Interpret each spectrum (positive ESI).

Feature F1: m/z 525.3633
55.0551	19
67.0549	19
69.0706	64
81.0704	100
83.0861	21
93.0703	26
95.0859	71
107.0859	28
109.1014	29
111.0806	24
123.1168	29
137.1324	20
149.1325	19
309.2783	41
Candidate ion formulas, none certain: C26H53O10+ (83% of fragment height). Top candidate: [M+H]+ of C26H52O10. If C26H53O10+: main product ions: 149.1325 C11H17+, 137.1324 C10H17+, 123.1168 C9H15+, 111.0806 C7H11O+, 109.1014 C8H13+, 107.0859 C8H11+, 95.0859 C7H11+, 93.0703 C7H9+, 83.0861 C6H11+, 81.0704 C6H9+, 69.0706 C5H9+, 67.0549 C5H7+, 55.0551 C4H7+. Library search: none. CE 27.5.

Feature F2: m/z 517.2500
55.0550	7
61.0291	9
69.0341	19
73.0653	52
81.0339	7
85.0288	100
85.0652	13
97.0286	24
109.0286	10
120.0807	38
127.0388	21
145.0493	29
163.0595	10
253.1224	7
Low-mass fragments fit 127.0388 C6H7O3+, 120.0807 C8H10N+, 109.0286 C6H5O2+, 97.0286 C5H5O2+, 85.0652 C5H9O+, 85.0288 C4H5O2+, 81.0339 C5H5O+, 73.0653 C4H9O+, 69.0341 C4H5O+, 61.0291 C2H5O2+. Often a marker: 120.0807 (phenylalanine immonium); isomers are possible. Candidate ion formulas, none certain: C22H37N4O10+ (88% of fragment height). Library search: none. CE 27.5.

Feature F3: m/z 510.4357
55.0549	8	C4H7+
57.0707	49	C4H9+
69.0706	11	C5H9+
71.0862	29	C5H11+
81.0704	7	C6H9+
83.0863	6	C6H11+
85.1015	17	C6H13+
87.0441	6	C4H7O2+
89.0601	100
92.0899	21
107.0860	5	C8H11+
133.0860	18
283.1760	17	C12H27O7+
493.4082	41
[M+NH4]+ of C27H56O7; a weak lead is CCCCCCCCCCCCCCCOCCOCCOCCOCCOCCOCCO or something close to it. Likely class: Organooxygen compounds. CE 27.5.
Ranked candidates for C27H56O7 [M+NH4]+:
- CCCCCCCCCCCCCCCOCCOCCOCCOCCOCCOCCO: 0.55
- not listed: 0.45

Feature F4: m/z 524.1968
55.0550	11	C4H7+
69.0342	18	C4H5O+
71.0498	38	C4H7O+
83.0497	93	C5H7O+
85.0289	100	C4H5O2+
97.0287	22	C5H5O2+
107.0494	11	C7H7O+
111.0443	33	C6H7O2+
119.0492	20	C8H7O+
127.0390	16	C6H7O3+
129.0546	22	C6H9O3+
183.0800	14	C13H11O+
229.0856	39	C14H13O3+
263.0701	13	C17H11O3+
[M+NH4]+ of C21H30O14; a weak lead is COc1cc(C(=O)O)cc(OC)c1OC1OC(C)C(OC2OC(CO)C(O)C(O)C2O)C(O)C1O or something close to it. CE 27.5.

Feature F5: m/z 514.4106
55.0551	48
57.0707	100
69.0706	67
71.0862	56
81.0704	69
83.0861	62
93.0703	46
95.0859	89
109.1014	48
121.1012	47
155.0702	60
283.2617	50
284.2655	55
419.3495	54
Low-mass fragments fit 155.0702 C8H11O3+, 121.1012 C9H13+, 109.1014 C8H13+, 95.0859 C7H11+, 93.0703 C7H9+, 83.0861 C6H11+, 81.0704 C6H9+, 71.0862 C5H11+, 69.0706 C5H9+. No confident formula. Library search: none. CE 27.5.

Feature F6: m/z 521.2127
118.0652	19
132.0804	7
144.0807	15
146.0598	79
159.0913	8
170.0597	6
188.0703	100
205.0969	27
Candidate ion formulas, none certain: C25H33N2O10+ (100% of fragment height). If C25H33N2O10+: main product ions: 205.0969 C11H13N2O2+, 188.0703 C11H10NO2+, 170.0597 C11H8NO+, 159.0913 C10H11N2+, 146.0598 C9H8NO+, 144.0807 C10H10N+, 132.0804 C9H10N+, 118.0652 C8H8N+. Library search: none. CE 27.5.

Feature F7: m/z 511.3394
55.0551	2	C4H7+
81.0706	4	C6H9+
88.8679	1
92.0871	2
92.0919	2
93.0701	3	C7H9+
105.0702	2	C8H9+
107.0854	2	C8H11+
149.0236	11	C8H5O3+
149.0747	2
193.0498	3	C10H9O4+
237.0760	8	C12H13O5+
348.1409	2
511.3408	100	precursor
Ion formula probably C30H48NaO5+. CE 27.5.

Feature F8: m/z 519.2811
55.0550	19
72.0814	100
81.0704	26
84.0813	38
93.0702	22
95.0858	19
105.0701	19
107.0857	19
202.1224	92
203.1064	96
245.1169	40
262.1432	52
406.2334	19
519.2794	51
Low-mass fragments fit 107.0857 C8H11+, 105.0701 C8H9+, 95.0858 C7H11+, 93.0702 C7H9+, 84.0813 C5H10N+, 81.0704 C6H9+, 72.0814 C4H10N+. Often a marker: 84.0813 (lysine or pipecolate immonium); isomers are possible. Candidate ion formulas, none certain: C26H39N4O7+ (96% of fragment height). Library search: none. CE 27.5.

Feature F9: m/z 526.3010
55.0550	24	C4H7+
57.0343	18	C3H5O+
79.0547	32	C6H7+
81.0703	31	C6H9+
83.0497	18	C5H7O+
83.0861	20	C6H11+
91.0545	21	C7H7+
93.0702	43	C7H9+
105.0701	20	C8H9+
107.0857	24	C8H11+
145.1011	19	C11H13+
163.1116	33	C11H15O+
283.1535	100	C15H23O5+
491.2626	43
Likely formula C27H40O9 ([M+NH4]+, ion C27H44NO9+). CE 27.5.

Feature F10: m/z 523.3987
55.0550	20	C4H7+
57.0706	54	C4H9+
67.0548	29	C5H7+
71.0862	31	C5H11+
79.0546	22	C6H7+
81.0339	43	C5H5O+
81.0702	40	C6H9+
83.0858	22	C6H11+
85.0290	21	C4H5O2+
91.0546	28	C7H7+
95.0493	22	C6H7O+
95.0856	27	C7H11+
313.2728	20
523.3989	100	precursor
Ion formula probably C31H55O6+. CE 27.5.

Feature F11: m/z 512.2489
69.0341	8	C4H5O+
79.0547	7	C6H7+
81.0340	15	C5H5O+
81.0704	7	C6H9+
85.0289	10	C4H5O2+
95.0494	6	C6H7O+
97.0287	10	C5H5O2+
105.0337	100	C7H5O+
109.0286	8	C6H5O2+
123.0440	9	C7H7O2+
127.0390	6	C6H7O3+
147.1166	7	C11H15+
249.0751	13	C13H13O5+
267.0856	15
Ion formula probably C25H38NO10+. CE 27.5.
Ranked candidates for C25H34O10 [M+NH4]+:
- CCC1(CC2OC(CO)C(O)C(O)C2O)C2(C)CC3(O)CC1(COC(=O)c1ccccc1)C(O3)O2: 0.10
- not listed: 0.90

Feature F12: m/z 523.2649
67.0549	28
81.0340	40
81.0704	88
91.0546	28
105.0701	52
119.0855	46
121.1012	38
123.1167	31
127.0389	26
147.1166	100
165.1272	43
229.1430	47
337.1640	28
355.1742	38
Low-mass fragments fit 147.1166 C11H15+, 127.0389 C6H7O3+, 123.1167 C9H15+, 121.1012 C9H13+, 119.0855 C9H11+, 105.0701 C8H9+, 91.0546 C7H7+, 81.0704 C6H9+, 81.0340 C5H5O+, 67.0549 C5H7+. Often a marker: 91.0546 (benzyl or tropylium); isomers are possible. No confident formula. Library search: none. CE 27.5.

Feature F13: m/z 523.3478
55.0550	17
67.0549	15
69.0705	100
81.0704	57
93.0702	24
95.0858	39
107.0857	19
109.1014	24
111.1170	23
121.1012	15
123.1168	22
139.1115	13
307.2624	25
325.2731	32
Candidate ion formulas, none certain: C26H51O10+ (90% of fragment height). Top candidate: [M+H]+ of C26H50O10. If C26H51O10+: main product ions: 325.2731 C20H37O3+, 139.1115 C9H15O+, 123.1168 C9H15+, 121.1012 C9H13+, 111.1170 C8H15+, 109.1014 C8H13+, 107.0857 C8H11+, 95.0858 C7H11+, 93.0702 C7H9+, 81.0704 C6H9+, 69.0705 C5H9+, 67.0549 C5H7+, 55.0550 C4H7+. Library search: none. CE 27.5.

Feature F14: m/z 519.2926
67.0548	5	C5H7+
79.0546	6	C6H7+
81.0703	5	C6H9+
92.0922	7
93.0702	5	C7H9+
95.0856	3	C7H11+
105.0699	3	C8H9+
107.0857	7	C8H11+
119.0854	5	C9H11+
121.1012	5	C9H13+
133.1013	3	C10H13+
251.1254	5	C12H20NaO4+
291.1544	5
519.2910	100	precursor
Ion formula probably C27H44NaO8+. CE 27.5.

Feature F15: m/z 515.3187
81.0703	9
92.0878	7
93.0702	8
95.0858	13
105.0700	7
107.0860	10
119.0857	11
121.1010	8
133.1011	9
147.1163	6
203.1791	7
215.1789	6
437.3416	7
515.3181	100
Low-mass fragments fit 133.1011 C10H13+, 121.1010 C9H13+, 119.0857 C9H11+, 107.0860 C8H11+, 105.0700 C8H9+, 95.0858 C7H11+, 93.0702 C7H9+, 81.0703 C6H9+. Candidate ion formulas, none certain: C31H47O4S+ (90% of fragment height); C25H48NaO9+ (85% of fragment height). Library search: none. CE 27.5.

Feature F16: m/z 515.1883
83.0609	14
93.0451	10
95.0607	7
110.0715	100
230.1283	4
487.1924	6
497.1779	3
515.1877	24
Low-mass fragments fit 110.0715 C5H8N3+, 95.0607 C5H7N2+, 93.0451 C5H5N2+, 83.0609 C4H7N2+. Often a marker: 110.0715 (histidine immonium); isomers are possible. Candidate ion formulas, none certain: C23H27N6O8+ (94% of fragment height). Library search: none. CE 27.5.

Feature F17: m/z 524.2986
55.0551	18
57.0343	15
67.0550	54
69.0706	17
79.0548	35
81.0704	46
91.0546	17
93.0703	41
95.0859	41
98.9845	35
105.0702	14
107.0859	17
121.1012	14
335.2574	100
Low-mass fragments fit 121.1012 C9H13+, 107.0859 C8H11+, 105.0702 C8H9+, 95.0859 C7H11+, 93.0703 C7H9+, 91.0546 C7H7+, 81.0704 C6H9+, 79.0548 C6H7+, 69.0706 C5H9+. Often a marker: 91.0546 (benzyl or tropylium); isomers are possible. No confident formula. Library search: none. CE 27.5.

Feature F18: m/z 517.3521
93.0702	31	C7H9+
95.0859	55	C7H11+
105.0701	54	C8H9+
107.0857	54	C8H11+
119.0856	100	C9H11+
121.1013	34	C9H13+
131.0853	42	C10H11+
133.1010	51	C10H13+
145.1009	77	C11H13+
159.1166	40	C12H15+
173.1320	33	C13H17+
187.1477	41	C14H19+
189.1636	33	C14H21+
201.1632	35	C15H21+
Likely formula C31H48O6 ([M+H]+, ion C31H49O6+). Likely class: Prenol lipids. CE 27.5.

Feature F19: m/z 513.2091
69.0341	1	C4H5O+
81.0338	1	C5H5O+
81.0703	1	C6H9+
85.0289	2	C4H5O2+
91.0546	1	C7H7+
92.0888	1
93.0701	1	C7H9+
95.0858	1	C7H11+
105.0338	4	C7H5O+
105.0700	1	C8H9+
119.0857	1	C9H11+
127.0389	1	C6H7O3+
247.1300	2	C13H20NaO3+
513.2084	100	precursor
Ion formula probably C26H34NaO9+. CE 27.5.

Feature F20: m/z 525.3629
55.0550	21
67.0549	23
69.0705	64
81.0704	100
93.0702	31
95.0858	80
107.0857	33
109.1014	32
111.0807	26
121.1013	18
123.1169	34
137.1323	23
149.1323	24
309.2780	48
Candidate ion formulas, none certain: C26H53O10+ (86% of fragment height). Top candidate: [M+H]+ of C26H52O10. If C26H53O10+: fragments: 149.1323 C11H17+, 137.1323 C10H17+, 123.1169 C9H15+, 121.1013 C9H13+, 111.0807 C7H11O+, 109.1014 C8H13+, 107.0857 C8H11+, 95.0858 C7H11+, 93.0702 C7H9+, 81.0704 C6H9+, 69.0705 C5H9+, 67.0549 C5H7+, 55.0550 C4H7+. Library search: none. CE 27.5.

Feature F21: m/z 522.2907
57.0343	40	C3H5O+
69.0341	36	C4H5O+
73.0290	58	C3H5O2+
85.0288	100	C4H5O2+
105.0701	37	C8H9+
107.0858	42	C8H11+
119.0855	69	C9H11+
121.1012	50	C9H13+
133.1011	74	C10H13+
147.1166	44	C11H15+
173.1323	44	C13H17+
175.1478	81	C13H19+
289.1789	48
307.1897	75
Likely formula C24H40O11 ([M+NH4]+, ion C24H44NO11+). CE 27.5.

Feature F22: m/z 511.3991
55.0550	44	C4H7+
57.0707	65	C4H9+
69.0705	67	C5H9+
71.0861	40	C5H11+
81.0704	70	C6H9+
83.0860	53	C6H11+
92.0922	46
93.0702	100	C7H9+
95.0858	47	C7H11+
107.0858	55	C8H11+
121.1010	40	C9H13+
135.1168	40	C10H15+
289.2885	44	C21H37+
307.2985	44
Ion formula probably C30H55O6+. CE 27.5.

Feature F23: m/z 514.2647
71.0498	25	C4H7O+
79.0547	14	C6H7+
81.0704	21	C6H9+
85.0289	14	C4H5O2+
85.0653	18	C5H9O+
93.0702	24	C7H9+
105.0337	100	C7H5O+
133.1010	15	C10H13+
135.1167	28	C10H15+
159.1167	29	C12H15+
177.1271	41	C12H17O+
195.1377	30	C12H19O2+
213.1482	58	C12H21O3+
231.1587	37	C12H23O4+
Ion formula probably C25H40NO10+. CE 27.5.

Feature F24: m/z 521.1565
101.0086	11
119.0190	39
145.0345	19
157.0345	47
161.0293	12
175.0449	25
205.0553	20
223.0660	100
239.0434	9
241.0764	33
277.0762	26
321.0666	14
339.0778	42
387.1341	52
Candidate ion formulas, none certain: C22H30N2NaO9S+ (93% of fragment height). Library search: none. CE 27.5.

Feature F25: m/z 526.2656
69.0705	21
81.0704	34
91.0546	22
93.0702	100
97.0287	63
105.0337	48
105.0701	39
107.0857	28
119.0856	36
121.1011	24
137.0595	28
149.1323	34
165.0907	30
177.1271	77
Low-mass fragments fit 149.1323 C11H17+, 121.1011 C9H13+, 119.0856 C9H11+, 107.0857 C8H11+, 105.0701 C8H9+, 97.0287 C5H5O2+, 93.0702 C7H9+, 91.0546 C7H7+, 81.0704 C6H9+, 69.0705 C5H9+. Often a marker: 91.0546 (benzyl or tropylium); isomers are possible. Candidate ion formulas, none certain: C26H40NO10+ (93% of fragment height). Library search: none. CE 27.5.

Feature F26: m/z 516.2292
69.0342	8	C4H5O+
69.0706	9	C5H9+
71.0497	7	C4H7O+
81.0703	12	C6H9+
85.0289	13	C4H5O2+
97.0287	7	C5H5O2+
136.0616	36
148.0616	17
157.1220	5	C9H17O2+
187.1324	10	C10H19O3+
204.1241	8
222.1346	100
384.1869	26
516.2290	23	precursor
[M+H]+ of C21H33N5O10; a weak lead is CC(CCNc1ncnc2c1ncn2C1OC(CO)C(O)C1O)COC1OC(CO)C(O)C(O)C1O or something close to it. CE 27.5.
Ranked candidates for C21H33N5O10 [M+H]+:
- CC(CCNc1ncnc2c1ncn2C1OC(CO)C(O)C1O)COC1OC(CO)C(O)C(O)C1O: 0.55
- not listed: 0.45

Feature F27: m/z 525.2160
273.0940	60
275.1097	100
Candidate ion formulas, none certain: C27H33N4O5S+ (100% of fragment height). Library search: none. CE 27.5.

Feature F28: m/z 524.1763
69.0342	4
81.0340	4	C5H5O+
85.0289	9	C4H5O2+
87.0081	4
91.0546	100	C7H7+
97.0287	6	C5H5O2+
109.0287	3
127.0389	5	C6H7O3+
151.0388	16	C8H7O3+
259.0964	5	C15H15O4+
Ion formula probably C24H30NO12+. CE 27.5.

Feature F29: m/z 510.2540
81.0703	18	C6H9+
85.0288	20	C4H5O2+
91.0546	28	C7H7+
93.0702	17	C7H9+
105.0337	19	C7H5O+
105.0701	19	C8H9+
107.0857	17	C8H11+
113.0235	37	C5H5O3+
133.1010	53	C10H13+
151.1115	19	C10H15O+
161.0959	26	C11H13O+
179.1063	29	C11H15O2+
207.1012	14	C12H15O3+
313.1638	100	C16H25O6+
Ion formula probably C22H40NO12+. CE 27.5.

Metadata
Study organism: Prunus persica
Mass spectrometer: Q Exactive
Data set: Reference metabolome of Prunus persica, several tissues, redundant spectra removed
